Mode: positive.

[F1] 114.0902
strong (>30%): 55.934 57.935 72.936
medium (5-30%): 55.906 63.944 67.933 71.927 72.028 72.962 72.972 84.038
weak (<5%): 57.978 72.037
Likely inorganic or metal-containing ion. Confidence 0.80. RT = 1307 s

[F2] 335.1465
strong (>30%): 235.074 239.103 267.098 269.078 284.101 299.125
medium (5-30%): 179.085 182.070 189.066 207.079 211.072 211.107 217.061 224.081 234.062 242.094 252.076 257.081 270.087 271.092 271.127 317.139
C18H23O6+; most likely C18H22O6 as [M+H]+. No structure assigned. Confidence 0.80. RT = 1309 s.
Peaks: 179.085 = C14H11+; 182.070 = C13H10O+•; 207.079 = C15H11O+; 224.081 = C15H12O2+•; 235.074 = C16H11O2+; 239.103 = C16H15O2+; 252.076 = C16H12O3+•; 267.098 = C17H15O3+; 269.078 = C16H13O4+; 270.087 = C16H14O4+•; 284.101 = C17H16O4+•; 299.125 = C18H19O4+
Ranked candidates for C18H22O6 [M+H]+: COc1cc(CCO)cc(-c2cc(CCO)cc(OC)c2O)c1O, p=0.13; none of these, p=0.87

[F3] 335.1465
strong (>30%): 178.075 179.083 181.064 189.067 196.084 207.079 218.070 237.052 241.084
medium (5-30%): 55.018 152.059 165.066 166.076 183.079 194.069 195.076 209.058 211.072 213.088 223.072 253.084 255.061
Ion formula probably C18H23O6+. Confidence 0.69. RT = 1310 s.
Peaks: 55.018 = C3H3O+; 166.076 = C13H10+•; 178.075 = C14H10+•; 179.083 = C14H11+; 181.064 = C13H9O+; 183.079 = C13H11O+; 189.067 = C15H9+; 207.079 = C15H11O+; 218.070 = C16H10O+•; 237.052 = C15H9O3+; 241.084 = C15H13O3+; 253.084 = C16H13O3+

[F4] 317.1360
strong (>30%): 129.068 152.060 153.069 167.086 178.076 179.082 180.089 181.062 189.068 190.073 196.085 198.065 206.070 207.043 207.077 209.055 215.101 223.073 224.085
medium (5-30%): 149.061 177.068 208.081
Low-mass fragments fit 129.068 C10H9+. No confident formula. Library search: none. RT = 1310 s

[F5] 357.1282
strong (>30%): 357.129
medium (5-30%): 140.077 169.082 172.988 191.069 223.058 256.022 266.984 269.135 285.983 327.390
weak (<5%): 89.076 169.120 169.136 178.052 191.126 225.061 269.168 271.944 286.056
Ion formula probably C18H22NaO6+. This ion alone may not settle the call. RT = 1311 s

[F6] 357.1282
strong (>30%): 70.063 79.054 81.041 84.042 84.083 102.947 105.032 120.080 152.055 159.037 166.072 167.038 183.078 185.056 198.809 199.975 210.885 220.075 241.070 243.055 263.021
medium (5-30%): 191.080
Low-mass fragments fit 120.080 C8H10N+, 79.054 C6H7+. Often a marker: 120.080 (phenylalanine immonium); isomers are possible. No confident formula. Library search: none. RT = 1311 s

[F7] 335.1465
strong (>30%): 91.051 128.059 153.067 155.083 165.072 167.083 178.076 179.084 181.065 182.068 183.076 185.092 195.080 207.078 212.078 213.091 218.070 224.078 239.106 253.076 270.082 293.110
Ion formula probably C18H23O6+. Some main peaks are unassigned, so the spectrum may be mixed. RT = 1313 s

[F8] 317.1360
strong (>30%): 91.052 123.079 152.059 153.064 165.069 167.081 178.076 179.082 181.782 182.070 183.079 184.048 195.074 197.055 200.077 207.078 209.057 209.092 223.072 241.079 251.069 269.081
C18H21O5+; most likely C18H20O5 as [M+H]+. No structure assigned. Some main peaks are unassigned, so the spectrum may be mixed. RT = 1314 s

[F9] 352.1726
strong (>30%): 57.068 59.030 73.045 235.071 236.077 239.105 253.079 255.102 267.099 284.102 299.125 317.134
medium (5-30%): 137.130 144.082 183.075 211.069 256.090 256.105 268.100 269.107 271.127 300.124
Ion formula probably C18H26NO6+. This scan alone may not settle the call. Some main peaks are unassigned, so the spectrum may be mixed. RT = 1314 s

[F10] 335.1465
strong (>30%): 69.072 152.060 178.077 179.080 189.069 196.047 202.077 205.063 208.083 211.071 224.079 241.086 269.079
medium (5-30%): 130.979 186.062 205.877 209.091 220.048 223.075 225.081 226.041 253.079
Ion formula probably C18H23O6+. Some main peaks are unassigned, so the spectrum may be mixed. RT = 1317 s

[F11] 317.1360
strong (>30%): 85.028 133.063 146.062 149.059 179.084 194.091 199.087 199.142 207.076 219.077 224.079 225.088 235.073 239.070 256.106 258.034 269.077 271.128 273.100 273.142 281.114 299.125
C18H21O5+; most likely C18H20O5 as [M+H]+. No structure assigned. RT = 1317 s

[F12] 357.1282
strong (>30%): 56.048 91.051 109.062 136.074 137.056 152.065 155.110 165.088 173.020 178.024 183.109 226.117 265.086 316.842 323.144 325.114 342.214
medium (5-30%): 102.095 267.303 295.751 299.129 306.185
Ion formula probably C18H22NaO6+. RT = 1318 s

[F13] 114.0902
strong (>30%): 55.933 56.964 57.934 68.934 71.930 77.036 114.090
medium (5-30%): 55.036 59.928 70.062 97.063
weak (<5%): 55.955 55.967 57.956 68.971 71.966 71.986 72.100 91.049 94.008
Ion formula probably C6H12NO+. Some main peaks are unassigned, so the spectrum may be mixed. RT = 1321 s

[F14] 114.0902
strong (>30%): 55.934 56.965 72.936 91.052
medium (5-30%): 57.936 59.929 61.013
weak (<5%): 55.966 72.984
Likely inorganic or metal-containing ion. Confidence 0.80. RT = 1322 s

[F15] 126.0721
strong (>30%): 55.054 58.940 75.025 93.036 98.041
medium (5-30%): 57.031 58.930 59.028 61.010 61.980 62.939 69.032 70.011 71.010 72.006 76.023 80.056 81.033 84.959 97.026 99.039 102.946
Likely inorganic or metal-containing ion. This scan alone may not settle the call. Confidence 0.53. RT = 1322 s

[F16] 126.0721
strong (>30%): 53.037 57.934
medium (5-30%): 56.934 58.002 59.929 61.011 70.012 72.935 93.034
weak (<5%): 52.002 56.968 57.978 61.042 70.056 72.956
Likely inorganic or metal-containing ion. This scan alone may not settle the call. Confidence 0.66. RT = 1323 s

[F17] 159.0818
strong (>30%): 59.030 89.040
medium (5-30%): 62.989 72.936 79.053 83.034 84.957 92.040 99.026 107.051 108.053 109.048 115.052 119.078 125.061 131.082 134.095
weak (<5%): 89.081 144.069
No confident formula. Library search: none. RT = 1325 s

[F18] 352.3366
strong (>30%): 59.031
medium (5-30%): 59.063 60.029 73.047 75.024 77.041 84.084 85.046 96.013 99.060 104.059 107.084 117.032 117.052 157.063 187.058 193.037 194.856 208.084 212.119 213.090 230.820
Low-mass fragments fit 107.084 C8H11+. No confident formula. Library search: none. RT = 1327 s

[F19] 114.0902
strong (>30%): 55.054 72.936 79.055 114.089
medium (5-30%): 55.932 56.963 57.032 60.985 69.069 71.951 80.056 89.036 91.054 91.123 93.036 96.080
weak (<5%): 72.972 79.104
The ion is C6H12NO+. This scan alone may not settle the call. Some main peaks are unassigned, so the spectrum may be mixed. RT = 1332 s

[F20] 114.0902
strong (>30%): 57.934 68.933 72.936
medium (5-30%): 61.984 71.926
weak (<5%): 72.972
The ion is C6H12NO+. Some main peaks are unassigned, so the spectrum may be mixed. RT = 1332 s

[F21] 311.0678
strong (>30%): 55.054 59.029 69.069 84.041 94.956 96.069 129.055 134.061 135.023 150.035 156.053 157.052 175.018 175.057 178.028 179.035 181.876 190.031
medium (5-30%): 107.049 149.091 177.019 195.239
Low-mass fragments fit 107.049 C7H7O+, 69.069 C5H9+, 55.054 C4H7+. No confident formula. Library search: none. RT = 1333 s

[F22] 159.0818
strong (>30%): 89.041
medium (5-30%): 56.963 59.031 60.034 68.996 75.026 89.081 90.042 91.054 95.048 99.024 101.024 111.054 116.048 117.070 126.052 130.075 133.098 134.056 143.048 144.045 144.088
Low-mass fragments fit 91.054 C7H7+. Ranked ion formulas (unconfirmed): C8H15OS+, score 0.08. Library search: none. RT = 1336 s

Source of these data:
Organism: Brachypodium distachyon and Pseudomonas fluorescens
Mass spectrometer: 6520 Quadrupole Time-of-Flight LC/MS
Material: plant growth solution
Strain: Bd21 and SBW25
Title: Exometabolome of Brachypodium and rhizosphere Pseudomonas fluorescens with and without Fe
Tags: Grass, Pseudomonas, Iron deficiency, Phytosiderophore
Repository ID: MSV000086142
